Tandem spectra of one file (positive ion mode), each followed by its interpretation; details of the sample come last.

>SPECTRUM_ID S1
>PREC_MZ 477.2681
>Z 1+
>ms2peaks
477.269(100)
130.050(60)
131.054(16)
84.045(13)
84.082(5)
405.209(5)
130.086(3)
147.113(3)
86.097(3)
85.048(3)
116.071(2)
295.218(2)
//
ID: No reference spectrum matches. No formula scored well. Low-mass fragments fit 147.113 C6H15N2O2+, 130.086 C6H12NO2+, 130.050 C5H8NO3+, 84.082 C5H10N+, 84.045 C4H6NO+. Commonly read as 84.045 (glutamate or glutamine fragment), though other structures fit. Retention time: 5.0 min.

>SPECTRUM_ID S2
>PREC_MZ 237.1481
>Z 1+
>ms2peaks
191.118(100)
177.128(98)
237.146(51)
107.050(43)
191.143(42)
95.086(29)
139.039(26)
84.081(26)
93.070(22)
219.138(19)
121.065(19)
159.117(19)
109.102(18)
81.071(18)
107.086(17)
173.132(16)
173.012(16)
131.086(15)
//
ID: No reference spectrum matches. No formula scored well. Neutral losses: H2O to 219.138, CH2O2 to 191.143, C2H4O2 to 177.128, CH2O2 + H2O to 173.132. Low-mass fragments fit 173.132 C13H17+, 159.117 C12H15+, 139.039 C7H7O3+, 131.086 C10H11+, 121.065 C8H9O+, 109.102 C8H13+, 107.086 C8H11+, 107.050 C7H7O+, 95.086 C7H11+, 93.070 C7H9+, 84.081 C5H10N+, 81.071 C6H9+. Commonly read as 84.081 (lysine or pipecolate immonium), though other structures fit. Retention time: 5.0 min.

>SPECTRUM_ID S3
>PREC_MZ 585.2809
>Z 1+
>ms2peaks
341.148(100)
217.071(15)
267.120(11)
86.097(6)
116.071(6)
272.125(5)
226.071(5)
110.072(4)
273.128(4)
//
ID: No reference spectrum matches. No formula scored well. Low-mass fragments fit 116.071 C5H10NO2+, 86.097 C5H12N+. Retention time: 5.0 min.

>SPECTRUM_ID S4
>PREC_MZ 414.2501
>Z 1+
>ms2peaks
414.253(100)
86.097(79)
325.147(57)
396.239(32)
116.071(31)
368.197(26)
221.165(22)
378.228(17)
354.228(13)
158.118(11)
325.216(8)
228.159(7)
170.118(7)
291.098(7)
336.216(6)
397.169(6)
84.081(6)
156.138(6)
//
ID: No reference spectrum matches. No formula scored well. Low-mass fragments fit 170.118 C9H16NO2+, 158.118 C8H16NO2+, 156.138 C9H18NO+, 116.071 C5H10NO2+, 86.097 C5H12N+, 84.081 C5H10N+. Commonly read as 86.097 (leucine or isoleucine immonium), though other structures fit. Retention time: 5.0 min.

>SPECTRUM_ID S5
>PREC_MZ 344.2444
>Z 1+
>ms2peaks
344.243(100) <C18H34NO5+ precursor>
308.260(35)
326.270(33)
308.223(32) <C18H30NO3+ (2 H2O lost)>
326.233(18) <C18H32NO4+ (H2O lost)>
290.211(16) <C18H28NO2+ (3 H2O lost)>
86.097(7) <C5H12N+>
125.096(7) <C8H13O+>
95.086(7) <C7H11+>
170.118(7) <C9H16NO2+>
326.196(6)
282.243(6) <C17H32NO2+ (CH2O3 lost)>
81.071(6) <C6H9+>
107.086(6) <C8H11+>
133.101(6) <C10H13+>
291.195(6) <C18H27O3+ (2 H2O + NH3 lost)>
149.133(6) <C11H17+>
93.071(6) <C7H9+>
//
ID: Composition C18H34NO5+; not identified further. Estimated probability 0.99. Retention time: 5.0 min.

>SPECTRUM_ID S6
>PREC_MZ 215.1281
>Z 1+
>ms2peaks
133.101(100) <C10H13+ (CH6O4 lost)>
215.128(97) <C11H19O4+ precursor>
151.112(57) <C10H15O+ (CH2O2 + H2O lost)>
109.101(22) <C8H13+>
161.096(20) <C11H13O+ (3 H2O lost)>
91.055(18) <C7H7+>
145.076(12)
107.086(12) <C8H11+>
130.065(12)
105.070(10) <C8H9+>
179.107(10) <C11H15O2+ (2 H2O lost)>
197.117(8) <C11H17O3+ (H2O lost)>
118.065(8)
143.086(6) <C11H11+ (H8O4 lost)>
81.070(5) <C6H9+>
123.117(5) <C9H15+ (C2H4O4 lost)>
93.070(4) <C7H9+>
//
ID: A weak lead: FA 11:2;O2, C11H18O4, [M+H]+. Estimated probability 0.61. Retention time: 5.0 min.

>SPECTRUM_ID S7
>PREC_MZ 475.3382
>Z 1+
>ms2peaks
130.086(100) <C6H12NO2+>
84.081(98) <C5H10N+>
475.339(82) <C24H47N2O7+ precursor>
293.211(76)
271.202(70) <C14H27N2O3+>
343.223(68) <C17H31N2O5+>
189.124(67) <C8H17N2O3+>
147.113(56) <C6H15N2O2+>
128.071(28) <C6H10NO2+>
139.112(13) <C9H15O+>
457.329(13) <C24H45N2O6+ (H2O lost)>
211.133(13) <C12H19O3+>
172.097(12) <C8H14NO3+>
311.222(12) <C18H31O4+>
173.117(12) <C9H17O3+>
331.223(11) <C16H31N2O5+>
223.133(10) <C13H19O3+>
275.200(9)
//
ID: Best ion formula, uncertain: C24H47N2O7+. Estimated probability 0.59. Retention time: 5.0 min.

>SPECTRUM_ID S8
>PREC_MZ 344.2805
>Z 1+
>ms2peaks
344.280(100) <C19H38NO4+ precursor>
326.269(23) <C19H36NO3+ (H2O lost)>
308.258(22)
282.243(5) <C17H32NO2+ (C2H6O2 lost)>
86.097(4) <C5H12N+>
308.223(4)
149.133(4) <C11H17+>
133.101(3) <C10H13+>
326.234(3)
95.086(2) <C7H11+>
81.071(2) <C6H9+>
158.118(2) <C8H16NO2+>
241.180(2) <C14H25O3+>
191.143(2)
107.086(2) <C8H11+>
109.102(2) <C8H13+>
151.112(1) <C10H15O+>
184.133(1) <C10H18NO2+>
//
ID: Best ion formula, uncertain: C19H38NO4+. Estimated probability 0.78. Retention time: 5.1 min.

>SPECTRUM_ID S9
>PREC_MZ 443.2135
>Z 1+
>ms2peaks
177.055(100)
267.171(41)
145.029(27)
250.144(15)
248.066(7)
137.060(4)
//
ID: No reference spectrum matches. Tentative formulas, best first: C19H31N4O8+, score 0.25. Retention time: 5.1 min.

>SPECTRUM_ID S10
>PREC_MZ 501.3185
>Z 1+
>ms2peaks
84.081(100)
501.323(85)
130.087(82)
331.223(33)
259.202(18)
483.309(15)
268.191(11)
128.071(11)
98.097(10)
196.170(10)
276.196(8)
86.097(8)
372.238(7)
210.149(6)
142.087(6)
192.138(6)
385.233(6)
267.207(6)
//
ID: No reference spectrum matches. Tentative formulas, best first: C25H45N2O8+, score 0.66. Top candidate: [M+H]+ of C25H44N2O8. If C25H45N2O8+: fragment formulas: 483.309 C25H43N2O7+, 385.233 C19H33N2O6+, 372.238 C19H34NO6+, 331.223 C16H31N2O5+, 276.196 C17H26NO2+, 268.191 C15H26NO3+, 267.207 C15H27N2O2+, 259.202 C13H27N2O3+, 210.149 C12H20NO2+, 196.170 C12H22NO+, 192.138 C12H18NO+, 142.087 C7H12NO2+, 130.087 C6H12NO2+, 128.071 C6H10NO2+, 98.097 C6H12N+, 86.097 C5H12N+, 84.081 C5H10N+. Neutral losses: H2O to 483.309. Retention time: 5.1 min.

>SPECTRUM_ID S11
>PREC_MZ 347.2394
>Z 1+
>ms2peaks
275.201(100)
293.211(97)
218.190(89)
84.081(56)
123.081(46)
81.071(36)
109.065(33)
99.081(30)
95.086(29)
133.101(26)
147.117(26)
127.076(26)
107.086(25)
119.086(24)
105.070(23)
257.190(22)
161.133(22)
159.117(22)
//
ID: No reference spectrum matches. No formula scored well. Low-mass fragments fit 161.133 C12H17+, 159.117 C12H15+, 147.117 C11H15+, 133.101 C10H13+, 127.076 C7H11O2+, 123.081 C8H11O+, 119.086 C9H11+, 109.065 C7H9O+, 107.086 C8H11+, 105.070 C8H9+, 99.081 C6H11O+, 95.086 C7H11+, 84.081 C5H10N+, 81.071 C6H9+. Commonly read as 84.081 (lysine or pipecolate immonium), though other structures fit. Retention time: 5.1 min.

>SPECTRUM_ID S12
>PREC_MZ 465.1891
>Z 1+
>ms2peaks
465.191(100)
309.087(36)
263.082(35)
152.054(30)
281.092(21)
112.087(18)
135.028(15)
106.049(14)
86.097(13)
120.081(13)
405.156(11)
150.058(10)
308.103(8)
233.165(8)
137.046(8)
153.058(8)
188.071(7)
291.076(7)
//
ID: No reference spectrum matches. Tentative formulas, best first: C23H25N6O5+, score 0.19. Low-mass fragments fit 137.046 C5H5N4O+, 120.081 C8H10N+, 112.087 C5H10N3+, 86.097 C5H12N+. Commonly read as 120.081 (phenylalanine immonium), 86.097 (leucine or isoleucine immonium), though other structures fit. Retention time: 5.1 min.

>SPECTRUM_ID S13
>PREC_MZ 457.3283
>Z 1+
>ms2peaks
130.087(100) <C6H12NO2+>
84.081(93) <C5H10N+>
293.211(91) <C18H29O3+>
259.202(80) <C13H27N2O3+>
457.327(76) <C24H45N2O6+ precursor>
147.113(36) <C6H15N2O2+>
311.222(31) <C18H31O4+>
211.133(30) <C12H19O3+>
139.112(26) <C9H15O+>
287.197(20) <C14H27N2O4+>
120.081(19) <C8H10N+>
439.323(19)
275.201(18)
173.117(17) <C9H17O3+>
193.123(16) <C12H17O2+>
128.071(15) <C6H10NO2+>
109.102(15) <C8H13+>
155.107(13) <C9H15O2+>
//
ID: Best ion formula, uncertain: C24H45N2O6+. A better scan would help confirm this. Estimated probability 0.88. Retention time: 5.1 min.

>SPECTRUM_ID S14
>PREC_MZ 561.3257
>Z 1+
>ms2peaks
192.102(100) <C11H14NO2+>
305.186(32) <C17H25N2O3+>
333.181(31) <C18H25N2O4+>
116.071(19) <C5H10NO2+>
561.326(16) <C29H45N4O7+ precursor>
229.155(13) <C11H21N2O3+>
86.097(11) <C5H12N+>
446.265(7) <C24H36N3O5+>
146.097(6) <C10H12N+>
84.081(5) <C5H10N+>
//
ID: Best ion formula, uncertain: C29H45N4O7+. Estimated probability 0.62. Retention time: 5.1 min.

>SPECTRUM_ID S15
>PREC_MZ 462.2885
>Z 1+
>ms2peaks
150.058(100) <C5H12NO2S+>
133.032(48) <C5H9O2S+>
104.053(43) <C4H10NS+>
125.096(6) <C8H13O+>
102.055(6) <C4H8NO2+>
97.102(5) <C7H13+>
189.112(4) <C9H17O4+>
//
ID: Best ion formula, uncertain: C23H44NO6S+. Estimated probability 0.72. Retention time: 5.1 min.

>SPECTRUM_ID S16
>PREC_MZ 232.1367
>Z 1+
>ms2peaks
186.131(100) <C10H20NS+ (CH2O2 lost)>
232.137(34) <C11H22NO2S+ precursor>
186.092(19)
//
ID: [M+H]+ of C11H21NO2S; best candidate, uncertain: CCCCCC=CCNC(CS)C(=O)O. Class: Carboxylic acids and derivatives. Estimated probability 0.51. Retention time: 5.1 min.
Possible structures for C11H21NO2S [M+H]+ (probability): 0.51 CCCCCC=CCNC(CS)C(=O)O; 0.10 CCC=CCCCNC(CCS)C(=O)O; 0.39 none of these

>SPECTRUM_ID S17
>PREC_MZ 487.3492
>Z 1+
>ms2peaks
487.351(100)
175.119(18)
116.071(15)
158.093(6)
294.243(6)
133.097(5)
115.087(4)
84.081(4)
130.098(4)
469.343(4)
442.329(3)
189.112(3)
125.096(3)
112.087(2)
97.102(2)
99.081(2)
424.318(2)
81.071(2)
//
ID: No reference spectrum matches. Tentative formulas, best first: C24H47N4O6+, score 0.79. If C24H47N4O6+: main product ions: 442.329 C23H44N3O5+, 424.318 C23H42N3O4+, 294.243 C18H32NO2+, 189.112 C9H17O4+, 175.119 C6H15N4O2+, 158.093 C6H12N3O2+, 133.097 C5H13N2O2+, 130.098 C5H12N3O+, 125.096 C8H13O+, 116.071 C5H10NO2+, 115.087 C5H11N2O+, 112.087 C5H10N3+, 99.081 C6H11O+, 97.102 C7H13+, 84.081 C5H10N+, 81.071 C6H9+. Neutral losses: CH3NO to 442.329. Retention time: 5.2 min.

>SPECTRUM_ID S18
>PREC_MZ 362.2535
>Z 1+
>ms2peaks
291.196(100) <C18H27O3+ (H9NO3 lost)>
309.206(78) <C18H29O4+ (2 H2O + NH3 lost)>
81.071(56) <C6H9+>
273.185(42) <C18H25O2+ (H11NO4 lost)>
211.133(34)
137.096(34) <C9H13O+>
109.065(32) <C7H9O+>
93.071(29) <C7H9+>
121.102(29) <C9H13+>
173.118(26) <C9H17O3+>
107.086(26) <C8H11+>
95.086(23) <C7H11+>
147.117(23) <C11H15+>
79.055(23) <C6H7+>
316.238(22)
125.096(22) <C8H13O+>
135.117(21) <C10H15+>
123.081(21) <C8H11O+>
//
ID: [M+NH4]+ of C18H32O6; a weak lead is delta14-9-PhytoF, CCC(O)C=CC(O)C1CC(O)C(CCCCCCCC(=O)O)O1 or something close to it. Estimated probability 0.59. Retention time: 5.2 min.
Possible structures for C18H32O6 [M+NH4]+ (probability): 0.13 delta14-10-PhytoF, CCC(O)C=CC1OC(C(O)CCCCCCCC(=O)O)CC1O; 0.09 delta14-9-PhytoF, CCC(O)C=CC(O)C1CC(O)C(CCCCCCCC(=O)O)O1; 0.04 delta10-13-PhytoF, CCC1OC(C(O)C=CC(O)CCCCCCCC(=O)O)CC1O; 0.04 FA 18:2+4O, CCC(O)C1CC(O)C(C=CC(O)CCCCCCCC(=O)O)O1; 0.70 none of these

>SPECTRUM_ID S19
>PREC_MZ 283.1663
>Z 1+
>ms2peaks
237.160(100) <C13H21N2O2+ (CH2O2 lost)>
124.076(65) <C7H10NO+>
108.081(61) <C7H10N+>
106.066(33) <C7H8N+>
169.086(31) <C9H13O3+>
176.144(24) <C12H18N+>
193.134(23) <C11H17N2O+ (C3H6O3 lost)>
151.076(18) <C9H11O2+>
219.150(17) <C13H19N2O+ (CH2O2 + H2O lost)>
86.097(13) <C5H12N+>
80.050(12) <C5H6N+>
82.066(10) <C5H8N+>
108.045(10) <C6H6NO+>
130.087(9) <C6H12NO2+>
247.170(9)
79.055(9) <C6H7+>
123.081(9) <C8H11O+>
265.181(8)
//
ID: Best ion formula, uncertain: C14H23N2O4+. Estimated probability 0.78. Retention time: 5.2 min.

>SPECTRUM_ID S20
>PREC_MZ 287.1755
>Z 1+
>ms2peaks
270.149(100) <C17H20NO2+ (NH3 lost)>
168.081(34) <C12H10N+>
224.144(27) <C16H18N+ (CH5NO2 lost)>
210.128(25) <C15H16N+ (C2H7NO2 lost)>
214.159(18) <C15H20N+ (C2H3NO2 lost)>
287.176(16) <C17H23N2O2+ precursor>
144.081(9) <C10H10N+>
188.071(8) <C11H10NO2+ (C6H13N lost)>
130.065(8) <C9H8N+ indolylmethyl (quinolinium)>
159.081(4) <C11H11O+>
182.097(4) <C13H12N+>
252.139(4) <C17H18NO+ (H2O + NH3 lost)>
146.060(4) <C9H8NO+>
//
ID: [M+H]+ of C17H22N2O2, probably CCCCCC1NC(C(=O)O)Cc2c1[nH]c1ccccc21. Estimated probability 0.70. Retention time: 5.2 min.
Possible structures for C17H22N2O2 [M+H]+ (probability): 0.70 CCCCCC1NC(C(=O)O)Cc2c1[nH]c1ccccc21; 0.30 none of these

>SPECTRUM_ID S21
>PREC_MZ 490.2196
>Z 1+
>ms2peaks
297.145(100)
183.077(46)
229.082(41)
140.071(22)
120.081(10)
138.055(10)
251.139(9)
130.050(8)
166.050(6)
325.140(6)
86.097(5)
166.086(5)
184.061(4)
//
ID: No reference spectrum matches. No formula scored well. Low-mass fragments fit 140.071 C7H10NO2+, 138.055 C7H8NO2+, 130.050 C5H8NO3+, 120.081 C8H10N+, 86.097 C5H12N+. Retention time: 5.2 min.

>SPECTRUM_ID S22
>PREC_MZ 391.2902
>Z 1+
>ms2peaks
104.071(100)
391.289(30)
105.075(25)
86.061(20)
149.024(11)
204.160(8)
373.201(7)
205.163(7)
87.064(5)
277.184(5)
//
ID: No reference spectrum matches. Tentative formulas, best first: C18H39N4O5+, score 0.40. Low-mass fragments fit 104.071 C4H10NO2+, 86.061 C4H8NO+. Retention time: 5.2 min.

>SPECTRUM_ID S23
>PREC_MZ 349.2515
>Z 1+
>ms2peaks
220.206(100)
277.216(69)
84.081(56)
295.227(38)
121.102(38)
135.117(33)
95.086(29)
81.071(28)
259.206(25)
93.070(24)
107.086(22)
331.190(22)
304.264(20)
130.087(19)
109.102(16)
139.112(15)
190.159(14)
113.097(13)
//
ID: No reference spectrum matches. No formula scored well. Low-mass fragments fit 139.112 C9H15O+, 135.117 C10H15+, 130.087 C6H12NO2+, 121.102 C9H13+, 113.097 C7H13O+, 109.102 C8H13+, 107.086 C8H11+, 95.086 C7H11+, 93.070 C7H9+, 84.081 C5H10N+, 81.071 C6H9+. Commonly read as 84.081 (lysine or pipecolate immonium), though other structures fit. Retention time: 5.2 min.

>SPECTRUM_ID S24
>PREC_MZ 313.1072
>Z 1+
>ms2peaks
295.097(100) <C18H15O4+ (H2O lost)>
277.086(80) <C18H13O3+ (2 H2O lost)>
107.051(37)
249.091(29) <C17H13O2+ (CH2O2 + H2O lost)>
259.076(15) <C18H11O2+ (3 H2O lost)>
231.080(15) <C17H11O+ (CH6O4 lost)>
277.215(15)
121.103(9)
95.088(9)
221.097(9) <C16H13O+ (C2H4O4 lost)>
81.072(8)
107.088(7)
313.110(7) <C18H17O5+ precursor>
93.072(7)
295.221(7)
109.103(6)
267.174(6)
135.117(6)
//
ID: Ion C18H17O5+, likely [M+H]+ of C18H16O5; structure open. A better scan would help confirm this. Estimated probability 0.80. Retention time: 5.2 min.

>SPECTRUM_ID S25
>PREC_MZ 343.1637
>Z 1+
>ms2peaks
343.163(100) <C17H24N2NaO4+ precursor>
105.070(28) <C8H9+>
289.180(26)
184.097(16) <C9H14NO3+>
95.086(15) <C7H11+>
81.071(13) <C6H9+>
93.070(13) <C7H9+>
212.092(12) <C10H14NO4+>
307.191(11)
325.193(11)
281.201(10)
166.087(9) <C9H12NO2+>
119.086(9) <C9H11+>
107.086(9) <C8H11+>
86.097(8) <C5H12N+>
109.102(8) <C8H13+>
156.102(8) <C8H14NO2+>
121.102(8) <C9H13+>
//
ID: Ion C17H24N2NaO4+, likely [M+Na]+ of C17H24N2O4; structure open. Another ion of the same compound would help confirm this. Estimated probability 0.86. Retention time: 5.3 min.

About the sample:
Sample origin: Mus musculus
Instrument: Q Exactive
Study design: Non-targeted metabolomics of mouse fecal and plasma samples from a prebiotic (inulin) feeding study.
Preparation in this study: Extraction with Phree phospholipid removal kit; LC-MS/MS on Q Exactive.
Sample metadata: extract: Phree phospholipid removal kit; treatment: inulin prebiotic; material: feces
Title: Plasma and Fecal Samples
